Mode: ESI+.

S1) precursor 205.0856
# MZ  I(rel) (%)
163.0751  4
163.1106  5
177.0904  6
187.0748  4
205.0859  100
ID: Ion formula C12H13O3+; adduct and structure open. Estimated probability 0.98. RT 1302 s.
Peak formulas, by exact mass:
- 205.0859 C12H13O3+ (precursor)
- 187.0748 C12H11O2+ loss of H2O
- 177.0904 C11H13O2+ loss of CO
- 163.0751 C10H11O2+ loss of C2H2O
Structure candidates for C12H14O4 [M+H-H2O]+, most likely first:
- 7,8-dihydroxy-3,5,7-trimethyl-8H-isochromen-6-one, CC1=CC2=C(C)C(=O)C(C)(O)C(O)C2=CO1: 28%
- something else: 72%

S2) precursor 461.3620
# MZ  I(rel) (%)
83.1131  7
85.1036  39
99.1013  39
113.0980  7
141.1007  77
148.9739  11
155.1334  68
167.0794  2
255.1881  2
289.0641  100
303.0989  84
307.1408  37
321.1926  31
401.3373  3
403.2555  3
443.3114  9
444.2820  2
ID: Ion formula C29H49O4+; adduct and structure open. A better scan would help confirm this. Much of the strong signal is not assigned to this ion. RT 1331 s.

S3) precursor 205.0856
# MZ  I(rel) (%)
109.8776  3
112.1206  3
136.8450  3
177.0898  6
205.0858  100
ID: Best ion formula, uncertain: C12H13O3+. RT 1364 s.

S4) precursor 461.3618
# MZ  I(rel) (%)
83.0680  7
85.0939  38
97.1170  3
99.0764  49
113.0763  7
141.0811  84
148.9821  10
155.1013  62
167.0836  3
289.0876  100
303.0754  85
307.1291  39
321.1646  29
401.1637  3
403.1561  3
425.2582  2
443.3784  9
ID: Ion formula C29H49O4+; adduct and structure open. A better scan would help confirm this. Much of the strong signal is not assigned to this ion. RT 1372 s.

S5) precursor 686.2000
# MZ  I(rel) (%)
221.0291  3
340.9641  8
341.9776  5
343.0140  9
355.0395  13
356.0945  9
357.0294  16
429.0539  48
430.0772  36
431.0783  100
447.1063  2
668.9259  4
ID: Reads as siloxane background ion. A better scan would help confirm this. Estimated probability 0.93. RT 1306 s.

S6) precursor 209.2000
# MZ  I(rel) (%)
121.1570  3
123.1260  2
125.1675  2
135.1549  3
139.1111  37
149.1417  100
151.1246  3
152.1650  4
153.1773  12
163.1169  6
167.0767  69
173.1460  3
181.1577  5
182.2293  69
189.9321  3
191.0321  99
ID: Best ion formula, uncertain: C13H25N2+. A better scan would help confirm this. Much of the strong signal is not assigned to this ion. RT 1372 s.

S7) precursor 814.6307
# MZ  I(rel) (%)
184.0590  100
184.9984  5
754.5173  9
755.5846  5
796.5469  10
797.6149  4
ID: C46H89NO8P+; most likely C46H88NO8P as [M+H]+. No structure assigned. A better scan would help confirm this. Estimated probability 0.81. RT 1319 s.
Peak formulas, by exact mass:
- 184.9984 C7H6O4P+
- 184.0590 C8H10NO4+

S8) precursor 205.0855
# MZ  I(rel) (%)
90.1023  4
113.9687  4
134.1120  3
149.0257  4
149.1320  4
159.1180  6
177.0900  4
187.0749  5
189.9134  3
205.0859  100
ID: Best ion formula, uncertain: C12H13O3+. A better scan would help confirm this. RT 1339 s.

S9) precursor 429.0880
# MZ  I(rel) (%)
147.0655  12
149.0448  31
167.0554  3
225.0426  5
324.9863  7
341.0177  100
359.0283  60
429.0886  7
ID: Reads as siloxane background ion. Estimated probability 0.95. RT 1299 s.

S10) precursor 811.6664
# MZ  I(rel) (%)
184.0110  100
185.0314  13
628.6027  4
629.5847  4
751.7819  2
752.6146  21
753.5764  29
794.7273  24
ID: Best ion formula, uncertain: C47H92N2O6P+. A better scan would help confirm this. RT 1321 s.

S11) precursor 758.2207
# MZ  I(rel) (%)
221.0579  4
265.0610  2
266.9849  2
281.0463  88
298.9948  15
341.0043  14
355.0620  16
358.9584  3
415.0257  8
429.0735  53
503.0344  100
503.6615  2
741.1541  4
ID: Reads as siloxane background ion. A better scan would help confirm this. Estimated probability 0.93. RT 1357 s.

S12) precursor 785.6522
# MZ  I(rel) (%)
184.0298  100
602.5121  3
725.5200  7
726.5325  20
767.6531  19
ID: C45H90N2O6P+; most likely C45H89N2O6P as [M+H]+. No structure assigned. Estimated probability 0.86. RT 1313 s.

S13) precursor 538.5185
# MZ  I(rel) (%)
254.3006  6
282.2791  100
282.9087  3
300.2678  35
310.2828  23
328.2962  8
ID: Best ion formula, uncertain: C34H68NO3+. Estimated probability 0.68. RT 1329 s.
Peak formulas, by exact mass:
- 282.2791 C18H36NO+
Structure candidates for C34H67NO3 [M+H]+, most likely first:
- 2-(hexadecanoylamino)ethyl hexadecanoate, CCCCCCCCCCCCCCCC(=O)NCCOC(=O)CCCCCCCCCCCCCCC: 21%
- CCCCCCCCCCCCCCCCCCCCCCCCCCCC(=O)NC(CC(C)C)C(=O)O: 7%
- something else: 72%

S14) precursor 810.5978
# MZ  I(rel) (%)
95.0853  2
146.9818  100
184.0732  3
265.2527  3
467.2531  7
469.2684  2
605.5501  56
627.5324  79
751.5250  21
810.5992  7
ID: Ion formula C44H86NNaO8P+; adduct and structure open. A better scan would help confirm this. Estimated probability 0.92. RT 1315 s.
Peak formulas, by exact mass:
- 810.5992 C44H86NNaO8P+ (precursor)
- 751.5250 C41H77NaO8P+ loss of C3H9N
- 467.2531 C23H41NaO6P+
- 146.9818 C2H5NaO4P+

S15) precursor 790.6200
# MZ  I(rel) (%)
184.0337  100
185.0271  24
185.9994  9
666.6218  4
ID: Best ion formula, uncertain: C44H87NO8P+. What was isolated is the M+2 isotope of that ion. RT 1322 s.

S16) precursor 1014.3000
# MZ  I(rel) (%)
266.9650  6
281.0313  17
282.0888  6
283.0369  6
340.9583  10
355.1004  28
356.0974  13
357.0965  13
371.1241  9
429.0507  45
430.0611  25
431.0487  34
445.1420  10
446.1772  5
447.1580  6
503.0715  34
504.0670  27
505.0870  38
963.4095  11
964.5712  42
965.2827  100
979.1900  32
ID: Reads as siloxane background ion. A better scan would help confirm this. Estimated probability 0.93. RT 1290 s.

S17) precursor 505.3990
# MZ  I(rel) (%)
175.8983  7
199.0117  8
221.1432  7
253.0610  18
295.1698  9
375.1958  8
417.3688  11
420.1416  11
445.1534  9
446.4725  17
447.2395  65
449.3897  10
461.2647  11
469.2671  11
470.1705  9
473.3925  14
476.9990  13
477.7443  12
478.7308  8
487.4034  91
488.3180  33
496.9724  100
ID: Best ion formula, uncertain: C30H53N2O4+. A better scan would help confirm this. RT 1310 s.

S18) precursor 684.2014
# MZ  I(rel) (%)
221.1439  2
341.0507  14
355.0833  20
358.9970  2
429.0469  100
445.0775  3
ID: Reads as siloxane background ion. A better scan would help confirm this. Estimated probability 0.93. RT 1295 s.

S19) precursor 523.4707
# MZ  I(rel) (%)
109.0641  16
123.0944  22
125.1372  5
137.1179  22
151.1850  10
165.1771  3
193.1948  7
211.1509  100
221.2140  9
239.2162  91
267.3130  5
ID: Ion formula C33H63O4+; adduct and structure open. A better scan would help confirm this. RT 1310 s.

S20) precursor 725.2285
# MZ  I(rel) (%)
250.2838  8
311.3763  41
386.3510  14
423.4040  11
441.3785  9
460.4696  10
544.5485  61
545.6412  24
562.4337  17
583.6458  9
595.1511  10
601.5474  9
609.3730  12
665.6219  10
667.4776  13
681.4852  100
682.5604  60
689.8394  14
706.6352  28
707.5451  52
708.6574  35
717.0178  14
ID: Best ion formula, uncertain: C33H41O18+. A better scan would help confirm this. Much of the strong signal is not assigned to this ion. RT 1299 s.

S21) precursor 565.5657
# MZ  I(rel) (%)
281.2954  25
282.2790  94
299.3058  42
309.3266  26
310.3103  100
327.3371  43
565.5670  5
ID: [M+H]+ of C36H72N2O2; probably N-[2-(hexadecanoylamino)ethyl]octadecanamide, CCCCCCCCCCCCCCCCCC(=O)NCCNC(=O)CCCCCCCCCCCCCCC or a near isomer. Class: Fatty Acyls. Estimated probability 0.73. RT 1365 s.
Peak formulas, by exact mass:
- 565.5670 C36H73N2O2+ (precursor)
- 327.3371 C20H43N2O+
- 310.3103 C20H40NO+
- 309.3266 C20H41N2+
- 299.3058 C18H39N2O+
- 282.2790 C18H36NO+
- 281.2954 C18H37N2+
Structure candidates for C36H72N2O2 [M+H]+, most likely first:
- N-[2-(hexadecanoylamino)ethyl]octadecanamide, CCCCCCCCCCCCCCCCCC(=O)NCCNC(=O)CCCCCCCCCCCCCCC: 73%
- something else: 27%

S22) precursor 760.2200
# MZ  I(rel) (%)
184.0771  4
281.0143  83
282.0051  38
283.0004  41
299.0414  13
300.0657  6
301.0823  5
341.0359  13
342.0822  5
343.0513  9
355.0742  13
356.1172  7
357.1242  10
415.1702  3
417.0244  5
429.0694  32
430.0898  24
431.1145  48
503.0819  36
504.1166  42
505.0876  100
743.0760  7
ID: Reads as siloxane background ion. A better scan would help confirm this. Estimated probability 0.93. RT 1368 s.

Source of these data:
Species: Homo sapiens
Acquired on: LTQ Velos ETD
Preparation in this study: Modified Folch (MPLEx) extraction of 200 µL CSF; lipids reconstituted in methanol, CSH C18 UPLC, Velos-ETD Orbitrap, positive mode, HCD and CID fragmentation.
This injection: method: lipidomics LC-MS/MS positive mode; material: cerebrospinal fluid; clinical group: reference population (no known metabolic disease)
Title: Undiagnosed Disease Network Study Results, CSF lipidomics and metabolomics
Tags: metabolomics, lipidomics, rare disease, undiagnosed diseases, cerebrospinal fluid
